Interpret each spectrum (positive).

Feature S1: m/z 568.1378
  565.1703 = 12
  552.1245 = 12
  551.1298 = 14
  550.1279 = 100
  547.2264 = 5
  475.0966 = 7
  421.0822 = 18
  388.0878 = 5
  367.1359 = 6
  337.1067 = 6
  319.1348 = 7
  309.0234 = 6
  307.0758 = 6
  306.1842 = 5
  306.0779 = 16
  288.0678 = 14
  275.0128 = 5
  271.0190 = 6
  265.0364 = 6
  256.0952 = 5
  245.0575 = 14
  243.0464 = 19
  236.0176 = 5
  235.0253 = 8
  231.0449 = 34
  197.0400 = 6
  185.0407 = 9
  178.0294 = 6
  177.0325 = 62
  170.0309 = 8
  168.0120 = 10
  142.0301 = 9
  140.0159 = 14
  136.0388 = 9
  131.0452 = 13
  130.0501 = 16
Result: Formula candidates: C20H31N3O12PS+ (87% of fragment height); C21H25F3N3O12+ (87% of fragment height). Mass differences fit H2O to 550.1279. Small ions: 130.0501 C5H8NO3+. Retention time: 1.5 min.

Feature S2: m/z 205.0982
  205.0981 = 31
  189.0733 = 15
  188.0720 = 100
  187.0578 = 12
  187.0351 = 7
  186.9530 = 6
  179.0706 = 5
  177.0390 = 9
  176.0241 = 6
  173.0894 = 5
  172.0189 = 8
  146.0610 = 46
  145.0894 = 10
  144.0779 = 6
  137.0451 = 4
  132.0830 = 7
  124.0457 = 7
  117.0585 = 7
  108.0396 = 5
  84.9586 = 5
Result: Likely Tryptophan, NC(Cc1c[nH]c2ccccc12)C(=O)O (C11H12N2O2, [M+H]+). Class: Indoles and derivatives. This scan alone may not settle the call. Retention time: 1.5 min.
Structure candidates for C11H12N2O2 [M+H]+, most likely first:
  Tryptophan, NC(Cc1c[nH]c2ccccc12)C(=O)O, p=79%
  other, p=21%
Annotated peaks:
  205.0981 C11H13N2O2+ (precursor)
  188.0720 C11H10NO2+
  146.0610 C9H8NO+

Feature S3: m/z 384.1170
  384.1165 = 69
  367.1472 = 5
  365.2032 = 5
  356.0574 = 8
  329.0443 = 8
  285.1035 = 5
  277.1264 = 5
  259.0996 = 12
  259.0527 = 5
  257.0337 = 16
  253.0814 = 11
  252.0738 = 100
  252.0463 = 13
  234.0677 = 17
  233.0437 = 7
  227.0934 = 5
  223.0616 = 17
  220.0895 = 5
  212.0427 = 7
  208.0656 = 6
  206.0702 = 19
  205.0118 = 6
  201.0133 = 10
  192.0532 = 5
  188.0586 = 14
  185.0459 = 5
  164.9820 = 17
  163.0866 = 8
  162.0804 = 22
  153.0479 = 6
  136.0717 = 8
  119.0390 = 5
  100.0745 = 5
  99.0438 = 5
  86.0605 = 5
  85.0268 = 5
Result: Likely S-N6-succinyladenosine, O=C(O)CC(Nc1ncnc2c1ncn2C1OC(CO)C(O)C1O)C(=O)O or a close isomer (C14H17N5O8, [M+H]+). Retention time: 1.5 min.
Structure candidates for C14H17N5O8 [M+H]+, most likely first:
  S-N6-succinyladenosine, O=C(O)CC(Nc1ncnc2c1ncn2C1OC(CO)C(O)C1O)C(=O)O, p=43%
  other, p=57%
Annotated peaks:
  384.1165 C14H18N5O8+ (precursor)
  253.0814 C11H13N2O5+
  252.0738 C9H10N5O4+
  252.0463 C6H10N3O8+
  227.0934 C12H11N4O+
  212.0427 C6H6N5O4+
  188.0586 C10H8N2O2+•
  185.0459 C9H5N4O+
  136.0717 C3H10N3O3+
  99.0438 C5H7O2+
  86.0605 C4H8NO+

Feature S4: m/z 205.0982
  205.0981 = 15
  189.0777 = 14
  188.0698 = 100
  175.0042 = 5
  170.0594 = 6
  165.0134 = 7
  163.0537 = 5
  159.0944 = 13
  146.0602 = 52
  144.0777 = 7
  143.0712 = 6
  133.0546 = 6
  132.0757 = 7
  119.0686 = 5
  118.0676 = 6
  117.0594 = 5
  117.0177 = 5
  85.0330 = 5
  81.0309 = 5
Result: Composition C11H13N2O2+; not identified further. This scan alone may not settle the call. Retention time: 1.6 min.

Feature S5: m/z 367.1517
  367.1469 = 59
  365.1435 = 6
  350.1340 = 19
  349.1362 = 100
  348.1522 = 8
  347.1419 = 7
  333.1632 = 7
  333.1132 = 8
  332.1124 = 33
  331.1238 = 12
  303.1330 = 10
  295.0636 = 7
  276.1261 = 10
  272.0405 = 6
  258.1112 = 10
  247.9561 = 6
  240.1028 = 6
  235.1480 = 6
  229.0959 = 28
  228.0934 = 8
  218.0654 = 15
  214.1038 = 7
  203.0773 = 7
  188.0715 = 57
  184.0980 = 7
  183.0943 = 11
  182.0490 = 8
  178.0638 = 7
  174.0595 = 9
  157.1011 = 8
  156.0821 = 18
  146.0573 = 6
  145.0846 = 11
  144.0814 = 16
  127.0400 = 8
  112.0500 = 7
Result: Small ions: 157.1011 C12H13+, 144.0814 C10H10N+, 127.0400 C6H7O3+, 112.0500 C4H6N3O+. Retention time: 1.6 min.

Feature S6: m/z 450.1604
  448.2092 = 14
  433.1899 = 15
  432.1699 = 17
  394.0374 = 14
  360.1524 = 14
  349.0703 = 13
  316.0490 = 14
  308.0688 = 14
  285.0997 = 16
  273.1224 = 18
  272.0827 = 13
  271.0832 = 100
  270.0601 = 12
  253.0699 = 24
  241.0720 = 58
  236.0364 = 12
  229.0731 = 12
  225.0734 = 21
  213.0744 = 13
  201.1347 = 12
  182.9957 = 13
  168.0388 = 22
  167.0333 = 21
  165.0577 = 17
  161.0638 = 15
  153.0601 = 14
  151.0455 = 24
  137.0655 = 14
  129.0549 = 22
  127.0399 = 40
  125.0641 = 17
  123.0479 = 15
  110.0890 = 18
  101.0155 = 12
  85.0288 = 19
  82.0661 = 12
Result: Ion formula probably C18H28NO12+. This scan alone may not settle the call. Retention time: 1.6 min.

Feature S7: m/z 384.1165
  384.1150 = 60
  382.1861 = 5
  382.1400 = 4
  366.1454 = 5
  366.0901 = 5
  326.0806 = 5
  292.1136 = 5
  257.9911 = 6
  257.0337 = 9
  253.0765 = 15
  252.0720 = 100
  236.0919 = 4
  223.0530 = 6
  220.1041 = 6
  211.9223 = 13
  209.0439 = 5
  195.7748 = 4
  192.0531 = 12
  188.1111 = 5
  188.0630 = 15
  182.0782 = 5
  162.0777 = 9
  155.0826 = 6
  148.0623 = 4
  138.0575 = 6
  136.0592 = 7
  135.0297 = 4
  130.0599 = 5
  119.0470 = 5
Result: [M+H]+ of C14H17N5O8; best candidate, uncertain: S-N6-succinyladenosine, O=C(O)CC(Nc1ncnc2c1ncn2C1OC(CO)C(O)C1O)C(=O)O. Retention time: 1.6 min.
Structure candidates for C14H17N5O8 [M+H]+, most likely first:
  S-N6-succinyladenosine, O=C(O)CC(Nc1ncnc2c1ncn2C1OC(CO)C(O)C1O)C(=O)O, p=52%
  other, p=48%
Annotated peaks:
  384.1150 C14H18N5O8+ (precursor)
  236.0919 C12H14NO4+
  220.1041 C6H14N5O4+
  209.0439 C10H9O5+
  192.0531 C9H8N2O3+•
  182.0782 C4H12N3O5+
  162.0777 C7H8N5+
  155.0826 C7H11N2O2+
  148.0623 C6H6N5+

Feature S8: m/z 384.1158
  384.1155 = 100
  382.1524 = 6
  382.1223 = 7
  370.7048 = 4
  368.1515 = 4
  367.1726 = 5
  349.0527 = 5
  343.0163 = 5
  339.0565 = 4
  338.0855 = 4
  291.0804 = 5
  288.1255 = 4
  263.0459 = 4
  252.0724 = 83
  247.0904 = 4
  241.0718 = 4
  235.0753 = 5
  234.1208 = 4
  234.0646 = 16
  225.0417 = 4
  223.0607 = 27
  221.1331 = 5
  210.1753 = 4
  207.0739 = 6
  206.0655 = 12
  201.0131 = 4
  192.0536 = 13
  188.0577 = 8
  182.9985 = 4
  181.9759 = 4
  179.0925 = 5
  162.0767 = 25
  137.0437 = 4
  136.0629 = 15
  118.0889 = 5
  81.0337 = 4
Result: [M+H]+ of C14H17N5O8; best candidate, uncertain: S-N6-succinyladenosine, O=C(O)CC(Nc1ncnc2c1ncn2C1OC(CO)C(O)C1O)C(=O)O. Class: Purine nucleosides. Retention time: 1.6 min.
Structure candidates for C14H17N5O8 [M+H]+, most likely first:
  S-N6-succinyladenosine, O=C(O)CC(Nc1ncnc2c1ncn2C1OC(CO)C(O)C1O)C(=O)O, p=52%
  other, p=48%
Annotated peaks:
  384.1155 C14H18N5O8+ (precursor)
  339.0565 C12H11N4O8+
  234.0646 C11H10N2O4+•
  206.0655 C7H12NO6+
  192.0536 C9H8N2O3+•
  188.0577 C8H6N5O+
  162.0767 C6H12NO4+
  81.0337 C5H5O+

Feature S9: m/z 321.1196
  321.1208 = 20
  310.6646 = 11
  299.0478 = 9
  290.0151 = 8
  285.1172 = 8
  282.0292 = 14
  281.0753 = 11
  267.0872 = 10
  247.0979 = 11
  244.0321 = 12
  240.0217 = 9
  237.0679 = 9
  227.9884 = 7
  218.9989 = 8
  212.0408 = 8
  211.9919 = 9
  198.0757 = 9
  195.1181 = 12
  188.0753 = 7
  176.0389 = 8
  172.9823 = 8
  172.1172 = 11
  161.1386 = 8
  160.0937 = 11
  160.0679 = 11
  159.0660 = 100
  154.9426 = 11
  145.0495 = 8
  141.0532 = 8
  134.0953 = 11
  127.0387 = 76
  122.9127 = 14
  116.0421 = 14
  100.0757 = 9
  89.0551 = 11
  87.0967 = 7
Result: Ion formula probably C13H21O9+. Retention time: 1.6 min.
Annotated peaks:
  321.1208 C13H21O9+ (precursor)
  267.0872 C13H15O6+
  159.0660 C7H11O4+
  145.0495 C6H9O4+
  127.0387 C6H7O3+

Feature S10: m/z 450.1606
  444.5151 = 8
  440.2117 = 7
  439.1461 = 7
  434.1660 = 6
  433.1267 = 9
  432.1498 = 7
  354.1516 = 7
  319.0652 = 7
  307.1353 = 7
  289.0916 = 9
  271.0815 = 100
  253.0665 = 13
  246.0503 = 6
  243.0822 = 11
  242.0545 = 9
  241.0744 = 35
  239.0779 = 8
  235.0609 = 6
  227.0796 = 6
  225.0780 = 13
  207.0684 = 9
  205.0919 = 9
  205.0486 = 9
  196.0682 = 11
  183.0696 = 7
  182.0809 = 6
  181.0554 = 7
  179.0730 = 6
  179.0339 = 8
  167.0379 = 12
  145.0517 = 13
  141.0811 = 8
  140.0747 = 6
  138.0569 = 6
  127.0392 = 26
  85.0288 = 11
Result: Ion formula probably C18H28NO12+. Retention time: 1.7 min.
Annotated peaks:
  432.1498 C18H26NO11+
  319.0652 C12H15O10+
  289.0916 C12H17O8+
  271.0815 C12H15O7+
  241.0744 C14H11NO3+•
  239.0779 C8H15O8+
  235.0609 C12H11O5+
  225.0780 C14H11NO2+•
  182.0809 C9H12NO3+
  179.0339 C9H7O4+
  127.0392 C6H7O3+
  85.0288 C4H5O2+

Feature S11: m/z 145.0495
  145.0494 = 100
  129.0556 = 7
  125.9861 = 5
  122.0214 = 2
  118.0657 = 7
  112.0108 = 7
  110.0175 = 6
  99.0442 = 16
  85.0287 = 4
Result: Composition C6H9O4+; not identified further. Retention time: 1.7 min.

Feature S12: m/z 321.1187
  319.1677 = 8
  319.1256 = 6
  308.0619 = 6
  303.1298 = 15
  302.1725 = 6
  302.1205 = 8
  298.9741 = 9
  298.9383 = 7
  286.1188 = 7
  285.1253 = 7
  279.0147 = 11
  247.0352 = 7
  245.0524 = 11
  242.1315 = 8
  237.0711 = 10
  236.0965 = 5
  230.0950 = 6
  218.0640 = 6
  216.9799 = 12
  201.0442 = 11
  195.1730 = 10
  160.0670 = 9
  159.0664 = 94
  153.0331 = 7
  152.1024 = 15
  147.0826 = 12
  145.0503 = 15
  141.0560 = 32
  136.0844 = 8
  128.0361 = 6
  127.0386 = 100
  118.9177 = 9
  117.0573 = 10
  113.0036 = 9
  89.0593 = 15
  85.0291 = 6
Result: Ion formula probably C13H21O9+. Retention time: 1.7 min.
Annotated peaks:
  159.0664 C7H11O4+
  145.0503 C6H9O4+
  127.0386 C6H7O3+
  89.0593 C4H9O2+
  85.0291 C4H5O2+

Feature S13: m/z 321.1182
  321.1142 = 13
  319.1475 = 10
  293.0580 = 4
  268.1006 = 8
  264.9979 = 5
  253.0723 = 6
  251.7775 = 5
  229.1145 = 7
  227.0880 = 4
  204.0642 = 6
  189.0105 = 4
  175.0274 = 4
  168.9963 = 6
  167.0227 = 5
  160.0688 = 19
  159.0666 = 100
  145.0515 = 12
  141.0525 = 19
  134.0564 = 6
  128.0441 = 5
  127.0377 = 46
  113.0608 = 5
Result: Ion formula probably C13H21O9+. This scan alone may not settle the call. Retention time: 1.7 min.

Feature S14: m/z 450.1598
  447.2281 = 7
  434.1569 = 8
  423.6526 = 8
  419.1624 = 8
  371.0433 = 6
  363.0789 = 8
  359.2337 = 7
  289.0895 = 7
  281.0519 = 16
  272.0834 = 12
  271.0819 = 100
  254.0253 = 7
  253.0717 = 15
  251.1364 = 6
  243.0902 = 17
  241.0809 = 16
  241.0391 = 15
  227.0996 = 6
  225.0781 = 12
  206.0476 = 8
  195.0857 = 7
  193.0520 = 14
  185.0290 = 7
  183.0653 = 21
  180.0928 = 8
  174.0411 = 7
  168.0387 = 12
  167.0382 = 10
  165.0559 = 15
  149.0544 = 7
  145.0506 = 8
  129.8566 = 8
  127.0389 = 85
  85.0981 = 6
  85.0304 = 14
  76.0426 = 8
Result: Ion C18H28NO12+, likely [M+NH4]+ of C18H24O12; structure open. This scan alone may not settle the call. Retention time: 1.7 min.
Structure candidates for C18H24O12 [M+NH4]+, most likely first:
  Griselinoside, COC(=O)C1=COC(OC2OC(CO)C(O)C(O)C2O)C2C(C(=O)OC)CC(=O)C12, p=15%
  other, p=85%
Annotated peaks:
  281.0519 C9H13O10+
  271.0819 C12H15O7+
  253.0717 C12H13O6+
  243.0902 C14H13NO3+•
  225.0781 C14H11NO2+•
  195.0857 C7H15O6+
  193.0520 C13H7NO+•
  185.0290 C4H9O8+
  183.0653 C9H11O4+
  145.0506 C6H9O4+
  127.0389 C6H7O3+

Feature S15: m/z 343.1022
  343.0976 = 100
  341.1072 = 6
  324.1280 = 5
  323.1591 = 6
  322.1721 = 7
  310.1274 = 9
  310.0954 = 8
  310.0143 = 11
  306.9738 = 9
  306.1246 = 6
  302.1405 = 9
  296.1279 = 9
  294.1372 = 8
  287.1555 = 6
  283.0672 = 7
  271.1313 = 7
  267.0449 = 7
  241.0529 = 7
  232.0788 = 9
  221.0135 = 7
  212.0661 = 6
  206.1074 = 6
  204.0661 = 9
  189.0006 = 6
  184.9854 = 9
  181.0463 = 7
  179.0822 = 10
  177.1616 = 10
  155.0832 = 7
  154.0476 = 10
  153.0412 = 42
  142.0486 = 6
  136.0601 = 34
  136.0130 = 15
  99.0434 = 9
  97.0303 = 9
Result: Formula candidates: C14H14F3N4O3+ (56% of fragment height). Retention time: 1.7 min.

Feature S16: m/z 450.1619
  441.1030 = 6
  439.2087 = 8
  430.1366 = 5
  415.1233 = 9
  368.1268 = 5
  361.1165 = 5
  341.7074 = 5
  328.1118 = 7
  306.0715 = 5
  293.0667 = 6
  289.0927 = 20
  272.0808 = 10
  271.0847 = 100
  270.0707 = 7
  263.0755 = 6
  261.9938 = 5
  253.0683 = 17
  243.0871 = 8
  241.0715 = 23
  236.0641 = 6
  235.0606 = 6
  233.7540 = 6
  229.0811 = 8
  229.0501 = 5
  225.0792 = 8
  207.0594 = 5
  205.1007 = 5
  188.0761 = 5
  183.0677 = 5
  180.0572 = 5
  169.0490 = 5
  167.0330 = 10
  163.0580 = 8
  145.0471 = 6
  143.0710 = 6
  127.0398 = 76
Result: Ion formula probably C18H28NO12+. Retention time: 1.7 min.
Annotated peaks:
  415.1233 C18H23O11+
  289.0927 C12H17O8+
  271.0847 C15H13NO4+•
  263.0755 C10H15O8+
  243.0871 C11H15O6+
  241.0715 C11H13O6+
  235.0606 C12H11O5+
  229.0501 C13H9O4+
  205.1007 C16H13+
  169.0490 C8H9O4+
  143.0710 C7H11O3+
  127.0398 C6H7O3+

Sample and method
Species: Mus musculus
Instrument: Bruker impact HD (Q-TOF)
Preparation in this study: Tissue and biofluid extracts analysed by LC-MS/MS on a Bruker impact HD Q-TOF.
Run details: material: maternal liver; time: embryonic day 17.5; treatment: saline (vehicle control)
Project: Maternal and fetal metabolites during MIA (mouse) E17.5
